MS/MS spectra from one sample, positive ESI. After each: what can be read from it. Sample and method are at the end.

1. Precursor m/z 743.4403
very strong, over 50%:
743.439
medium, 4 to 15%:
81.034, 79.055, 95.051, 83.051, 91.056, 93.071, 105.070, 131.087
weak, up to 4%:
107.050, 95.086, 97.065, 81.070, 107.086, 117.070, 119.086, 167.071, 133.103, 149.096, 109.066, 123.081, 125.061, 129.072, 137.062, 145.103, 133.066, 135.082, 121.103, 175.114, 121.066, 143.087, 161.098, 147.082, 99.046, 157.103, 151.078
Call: Tentative composition C33H68NaO16+. Another ion of the same compound would help confirm this. It comes off at 3.3 min.

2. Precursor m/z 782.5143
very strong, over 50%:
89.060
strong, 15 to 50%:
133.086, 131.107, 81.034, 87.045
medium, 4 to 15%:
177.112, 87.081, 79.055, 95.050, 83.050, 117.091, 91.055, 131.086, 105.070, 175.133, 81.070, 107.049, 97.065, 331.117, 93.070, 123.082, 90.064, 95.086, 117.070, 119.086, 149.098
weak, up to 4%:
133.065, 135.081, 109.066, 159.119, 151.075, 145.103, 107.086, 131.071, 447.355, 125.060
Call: Low-mass fragments fit 133.086 C6H13O3+, 131.107 C7H15O2+, 131.086 C10H11+, 117.091 C6H13O2+, 107.049 C7H7O+, 105.070 C8H9+, 97.065 C6H9O+, 95.050 C6H7O+, 93.070 C7H9+, 91.055 C7H7+, 89.060 C4H9O2+, 87.081 C5H11O+, 87.045 C4H7O2+, 83.050 C5H7O+, 81.070 C6H9+, 81.034 C5H5O+, 79.055 C6H7+. Possible markers: 133.086 (polyethylene glycol unit), 89.060 (polyethylene glycol unit). It comes off at 3.4 min.

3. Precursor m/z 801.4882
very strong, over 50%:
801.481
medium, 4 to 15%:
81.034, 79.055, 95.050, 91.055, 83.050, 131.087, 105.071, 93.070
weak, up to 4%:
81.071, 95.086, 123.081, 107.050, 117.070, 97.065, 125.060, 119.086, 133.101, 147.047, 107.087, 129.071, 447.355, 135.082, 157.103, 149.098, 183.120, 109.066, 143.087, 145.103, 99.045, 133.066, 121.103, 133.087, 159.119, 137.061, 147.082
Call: Low-mass fragments fit 133.101 C10H13+, 125.060 C7H9O2+, 123.081 C8H11O+, 119.086 C9H11+, 117.070 C9H9+, 107.050 C7H7O+, 97.065 C6H9O+, 95.086 C7H11+, 95.050 C6H7O+, 93.070 C7H9+, 91.055 C7H7+, 83.050 C5H7O+, 81.071 C6H9+, 81.034 C5H5O+, 79.055 C6H7+. Possible markers: 91.055 (benzyl or tropylium). It comes off at 3.4 min.

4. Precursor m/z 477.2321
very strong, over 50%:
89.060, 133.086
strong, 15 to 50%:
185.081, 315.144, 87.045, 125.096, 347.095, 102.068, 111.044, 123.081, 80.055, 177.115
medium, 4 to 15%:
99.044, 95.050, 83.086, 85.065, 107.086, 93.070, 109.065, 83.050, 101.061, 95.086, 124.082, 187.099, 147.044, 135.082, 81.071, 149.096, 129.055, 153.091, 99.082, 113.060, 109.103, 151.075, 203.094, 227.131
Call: Tentative formulas, best first: C22H37O11+, score 0.81. If right, neutral C22H36O11, [M+H]+. Assuming C22H37O11+: main product ions: 315.144 C15H23O7+, 185.081 C9H13O4+, 153.091 C9H13O2+, 151.075 C9H11O2+, 149.096 C10H13O+, 147.044 C9H7O2+, 133.086 C6H13O3+, 129.055 C6H9O3+, 125.096 C8H13O+, 123.081 C8H11O+, 113.060 C6H9O2+, 111.044 C6H7O2+, 109.065 C7H9O+, 107.086 C8H11+, 99.044 C5H7O2+, 95.086 C7H11+, 95.050 C6H7O+, 93.070 C7H9+, 89.060 C4H9O2+, 87.045 C4H7O2+, 85.065 C5H9O+, 83.086 C6H11+, 83.050 C5H7O+, 81.071 C6H9+. It comes off at 3.4 min.

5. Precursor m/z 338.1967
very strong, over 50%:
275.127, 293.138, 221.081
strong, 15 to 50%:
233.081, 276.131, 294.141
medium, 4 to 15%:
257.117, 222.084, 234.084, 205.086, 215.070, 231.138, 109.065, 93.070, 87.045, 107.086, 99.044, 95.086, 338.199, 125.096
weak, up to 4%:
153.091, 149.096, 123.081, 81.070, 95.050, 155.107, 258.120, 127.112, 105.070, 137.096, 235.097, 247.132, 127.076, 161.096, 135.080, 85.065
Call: Likely formula C18H24O5 ([M+NH4]+, ion C18H28NO5+). It comes off at 3.5 min.
Annotated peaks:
m/z 338.199 precursor
m/z 293.138 C16H21O5+ loss of C2H7N
m/z 275.127 C16H19O4+ loss of C2H9NO
m/z 257.117 C16H17O3+ loss of C2H11NO2
m/z 231.138 C15H19O2+
m/z 221.081 C12H13O4+
m/z 205.086 C12H13O3+
m/z 125.096 C8H13O+
m/z 109.065 C7H9O+
m/z 107.086 C8H11+
m/z 99.044 C5H7O2+
m/z 95.086 C7H11+
m/z 93.070 C7H9+
m/z 87.045 C4H7O2+

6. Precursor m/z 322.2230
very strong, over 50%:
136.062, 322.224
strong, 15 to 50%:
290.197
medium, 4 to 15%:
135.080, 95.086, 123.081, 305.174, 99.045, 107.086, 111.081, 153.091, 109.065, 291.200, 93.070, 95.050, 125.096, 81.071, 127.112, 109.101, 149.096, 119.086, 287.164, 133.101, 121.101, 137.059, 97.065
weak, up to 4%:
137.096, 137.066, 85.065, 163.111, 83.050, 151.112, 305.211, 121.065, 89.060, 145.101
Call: Neutral losses: CH4O to 290.197. Low-mass fragments fit 111.081 C7H11O+, 109.065 C7H9O+, 107.086 C8H11+, 99.045 C5H7O2+, 95.086 C7H11+, 95.050 C6H7O+, 93.070 C7H9+, 81.071 C6H9+. It comes off at 3.5 min.

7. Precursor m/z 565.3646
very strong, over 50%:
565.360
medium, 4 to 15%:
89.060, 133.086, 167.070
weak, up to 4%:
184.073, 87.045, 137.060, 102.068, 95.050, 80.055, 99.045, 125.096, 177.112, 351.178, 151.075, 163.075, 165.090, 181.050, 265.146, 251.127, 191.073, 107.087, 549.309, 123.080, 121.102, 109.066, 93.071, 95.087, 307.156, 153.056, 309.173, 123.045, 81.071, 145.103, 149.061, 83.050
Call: Low-mass fragments fit 133.086 C6H13O3+, 125.096 C8H13O+, 123.045 C7H7O2+, 121.102 C9H13+, 99.045 C5H7O2+, 95.050 C6H7O+, 89.060 C4H9O2+, 87.045 C4H7O2+. Possible markers: 133.086 (polyethylene glycol unit), 89.060 (polyethylene glycol unit). It comes off at 3.5 min.

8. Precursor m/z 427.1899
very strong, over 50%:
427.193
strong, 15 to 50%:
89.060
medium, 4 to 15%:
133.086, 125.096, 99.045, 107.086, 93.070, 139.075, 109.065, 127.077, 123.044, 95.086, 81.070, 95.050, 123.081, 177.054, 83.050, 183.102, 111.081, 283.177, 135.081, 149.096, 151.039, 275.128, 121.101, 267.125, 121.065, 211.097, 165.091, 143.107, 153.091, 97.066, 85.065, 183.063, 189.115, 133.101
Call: Tentative formulas, best first: C16H31N2O11+, score 0.09. Low-mass fragments fit 143.107 C8H15O2+, 135.081 C9H11O+, 133.101 C10H13+, 133.086 C6H13O3+, 125.096 C8H13O+, 123.081 C8H11O+, 123.044 C7H7O2+, 121.101 C9H13+, 121.065 C8H9O+, 111.081 C7H11O+, 109.065 C7H9O+, 107.086 C8H11+, 99.045 C5H7O2+, 95.086 C7H11+, 95.050 C6H7O+, 93.070 C7H9+, 89.060 C4H9O2+, 85.065 C5H9O+, 83.050 C5H7O+, 81.070 C6H9+. Possible markers: 133.086 (polyethylene glycol unit), 89.060 (polyethylene glycol unit). It comes off at 3.6 min.

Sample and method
Source given for the study: environmental samples
MS platform: Q-Exactive
Preparation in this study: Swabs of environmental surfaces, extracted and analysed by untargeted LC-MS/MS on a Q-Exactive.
Setting: human habitat
Material: environmental swab
Title: MS Human Habitat Group 2
